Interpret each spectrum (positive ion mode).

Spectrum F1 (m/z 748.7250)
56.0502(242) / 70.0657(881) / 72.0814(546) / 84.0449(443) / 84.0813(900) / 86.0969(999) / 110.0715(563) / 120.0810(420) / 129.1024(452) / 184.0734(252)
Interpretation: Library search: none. No confident formula. By mass alone: 120.0810 C8H10N+, 110.0715 C5H8N3+, 86.0969 C5H12N+, 84.0813 C5H10N+, 84.0449 C4H6NO+, 72.0814 C4H10N+, 70.0657 C4H8N+, 56.0502 C3H6N+. Retention time: 353 s.

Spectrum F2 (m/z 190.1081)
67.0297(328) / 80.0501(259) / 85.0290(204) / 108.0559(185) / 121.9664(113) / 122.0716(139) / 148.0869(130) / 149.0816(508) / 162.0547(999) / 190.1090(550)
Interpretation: Ion formula C9H12N5+; adduct and structure open. Confidence 0.95. Retention time: 246 s.
Peak formulas, by exact mass: 190.1090 = C9H12N5+ (precursor); 149.0816 = C7H9N4+ loss of C2H3N; 148.0869 = C8H10N3+ loss of CH2N2; 122.0716 = C6H8N3+ loss of C3H4N2; 108.0559 = C5H6N3+ loss of C4H6N2; 80.0501 = C5H6N+ loss of C4H6N4; 67.0297 = C3H3N2+ loss of C6H9N3

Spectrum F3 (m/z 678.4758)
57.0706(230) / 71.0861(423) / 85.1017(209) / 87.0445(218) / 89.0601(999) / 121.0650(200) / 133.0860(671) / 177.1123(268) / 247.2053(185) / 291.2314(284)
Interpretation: Tentatively CCCCCCCCCc1ccc(OCCOCCOCCOCCOCCOCCOCCOCCOCCOCCO)cc1 or a related isomer (C35H64O11, [M+NH4]+). Confidence 0.52. Retention time: 180 s.
Peak formulas, by exact mass: 291.2314 = C19H31O2+; 247.2053 = C17H27O+; 177.1123 = C8H17O4+; 133.0860 = C6H13O3+; 121.0650 = C8H9O+; 89.0601 = C4H9O2+; 87.0445 = C4H7O2+; 85.1017 = C6H13+; 71.0861 = C5H11+; 57.0706 = C4H9+
Ranked candidates for C35H64O11 [M+NH4]+: CCCCCCCCCc1ccc(OCCOCCOCCOCCOCCOCCOCCOCCOCCOCCO)cc1: 0.17; CCCCCCC(C)(C)c1ccc(OCCOCCOCCOCCOCCOCCOCCOCCOCCOCCO)cc1: 0.14; CC(C)CC(C)CC(C)c1ccc(OCCOCCOCCOCCOCCOCCOCCOCCOCCOCCO)cc1: 0.06; not listed: 0.63

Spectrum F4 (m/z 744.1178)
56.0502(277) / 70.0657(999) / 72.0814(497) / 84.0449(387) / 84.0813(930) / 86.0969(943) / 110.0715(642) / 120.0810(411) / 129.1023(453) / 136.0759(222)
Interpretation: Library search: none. No confident formula. By mass alone: 120.0810 C8H10N+, 110.0715 C5H8N3+, 86.0969 C5H12N+, 84.0813 C5H10N+, 84.0449 C4H6NO+, 72.0814 C4H10N+, 70.0657 C4H8N+, 56.0502 C3H6N+. Retention time: 351 s.

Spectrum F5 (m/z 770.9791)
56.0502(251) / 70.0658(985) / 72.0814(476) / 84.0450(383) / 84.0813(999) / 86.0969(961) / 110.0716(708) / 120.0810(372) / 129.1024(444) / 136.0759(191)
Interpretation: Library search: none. No confident formula. By mass alone: 120.0810 C8H10N+, 86.0969 C5H12N+, 84.0813 C5H10N+, 84.0450 C4H6NO+, 72.0814 C4H10N+, 70.0658 C4H8N+, 56.0502 C3H6N+. Retention time: 354 s.

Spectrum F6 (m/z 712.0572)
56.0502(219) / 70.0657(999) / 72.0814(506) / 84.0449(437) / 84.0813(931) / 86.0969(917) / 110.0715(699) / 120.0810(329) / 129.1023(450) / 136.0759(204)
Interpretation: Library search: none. No confident formula. By mass alone: 120.0810 C8H10N+, 86.0969 C5H12N+, 84.0813 C5H10N+, 84.0449 C4H6NO+, 72.0814 C4H10N+, 70.0657 C4H8N+, 56.0502 C3H6N+. Retention time: 353 s.

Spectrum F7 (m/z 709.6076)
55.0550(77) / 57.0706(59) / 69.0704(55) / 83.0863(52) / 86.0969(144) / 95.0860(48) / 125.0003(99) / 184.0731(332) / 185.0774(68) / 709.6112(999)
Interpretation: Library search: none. No confident formula. By mass alone: 95.0860 C7H11+, 86.0969 C5H12N+, 83.0863 C6H11+, 69.0704 C5H9+, 57.0706 C4H9+, 55.0550 C4H7+. Retention time: 216 s.

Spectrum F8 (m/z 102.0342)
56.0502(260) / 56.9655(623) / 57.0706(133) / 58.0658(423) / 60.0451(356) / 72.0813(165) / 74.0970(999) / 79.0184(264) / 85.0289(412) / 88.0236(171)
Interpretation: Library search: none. No confident formula. Retention time: 347 s.

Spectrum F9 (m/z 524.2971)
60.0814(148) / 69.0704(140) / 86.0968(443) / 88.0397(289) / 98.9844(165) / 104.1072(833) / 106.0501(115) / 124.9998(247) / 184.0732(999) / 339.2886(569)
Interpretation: Probably LPS 18:1, C24H46NO9P, as [M+H]+. A better scan would help confirm this. Confidence 0.82. Retention time: 189 s.
Peak formulas, by exact mass: 339.2886 = C21H39O3+ loss of C3H8NO6P; 184.0732 = C5H15NO4P+; 124.9998 = C2H6O4P+; 106.0501 = C3H8NO3+; 104.1072 = C5H14NO+; 98.9844 = H4O4P+; 88.0397 = C3H6NO2+; 86.0968 = C5H12N+; 69.0704 = C5H9+; 60.0814 = C3H10N+

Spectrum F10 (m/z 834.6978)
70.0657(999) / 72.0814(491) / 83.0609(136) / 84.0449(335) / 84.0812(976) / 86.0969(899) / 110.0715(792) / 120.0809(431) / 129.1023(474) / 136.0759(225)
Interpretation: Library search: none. No confident formula. By mass alone: 120.0809 C8H10N+, 110.0715 C5H8N3+, 86.0969 C5H12N+, 84.0812 C5H10N+, 84.0449 C4H6NO+, 83.0609 C4H7N2+, 72.0814 C4H10N+, 70.0657 C4H8N+. Retention time: 350 s.

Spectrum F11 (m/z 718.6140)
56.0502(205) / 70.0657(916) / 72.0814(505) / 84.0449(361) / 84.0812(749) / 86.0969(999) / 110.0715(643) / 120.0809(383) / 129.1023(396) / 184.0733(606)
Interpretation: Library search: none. No confident formula. By mass alone: 120.0809 C8H10N+, 110.0715 C5H8N3+, 86.0969 C5H12N+, 84.0812 C5H10N+, 84.0449 C4H6NO+, 72.0814 C4H10N+, 70.0657 C4H8N+, 56.0502 C3H6N+. Retention time: 348 s.

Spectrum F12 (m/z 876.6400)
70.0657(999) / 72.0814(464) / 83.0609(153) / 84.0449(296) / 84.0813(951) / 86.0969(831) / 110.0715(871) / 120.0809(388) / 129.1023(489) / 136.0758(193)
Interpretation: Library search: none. No confident formula. By mass alone: 120.0809 C8H10N+, 110.0715 C5H8N3+, 86.0969 C5H12N+, 84.0813 C5H10N+, 84.0449 C4H6NO+, 83.0609 C4H7N2+, 72.0814 C4H10N+, 70.0657 C4H8N+. Retention time: 348 s.

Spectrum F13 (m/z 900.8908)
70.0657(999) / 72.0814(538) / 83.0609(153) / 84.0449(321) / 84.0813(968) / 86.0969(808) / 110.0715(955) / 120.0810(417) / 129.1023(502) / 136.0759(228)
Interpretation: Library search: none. No confident formula. By mass alone: 120.0810 C8H10N+, 110.0715 C5H8N3+, 86.0969 C5H12N+, 84.0813 C5H10N+, 84.0449 C4H6NO+, 83.0609 C4H7N2+, 72.0814 C4H10N+, 70.0657 C4H8N+. Retention time: 351 s.

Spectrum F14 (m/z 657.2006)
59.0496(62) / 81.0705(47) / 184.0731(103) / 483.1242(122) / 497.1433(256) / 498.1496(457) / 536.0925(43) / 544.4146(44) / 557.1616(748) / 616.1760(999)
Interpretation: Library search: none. Formula candidates: C42H29N2O6+ (score 0.09, explains 79%). By mass alone: 59.0496 C3H7O+. Retention time: 228 s.

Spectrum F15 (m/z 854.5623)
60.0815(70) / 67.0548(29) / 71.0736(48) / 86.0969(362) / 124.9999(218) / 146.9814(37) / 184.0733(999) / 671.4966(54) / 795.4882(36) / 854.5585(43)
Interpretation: Probably PC 42:10, C50H80NO8P, as [M+H]+. A better scan would help confirm this. Confidence 0.81. Retention time: 220 s.
Peak formulas, by exact mass: 184.0733 = C5H15NO4P+; 124.9999 = C2H6O4P+; 86.0969 = C5H12N+; 60.0815 = C3H10N+

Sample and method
Organism: Golden Syrian hamster
MS platform: Q Exactive Plus
Sample metadata: health: infected with Leishmania donovani; treatment: no antibiotics; material: spleen; method: C8 column, positive mode, Q Exactive Plus
Project: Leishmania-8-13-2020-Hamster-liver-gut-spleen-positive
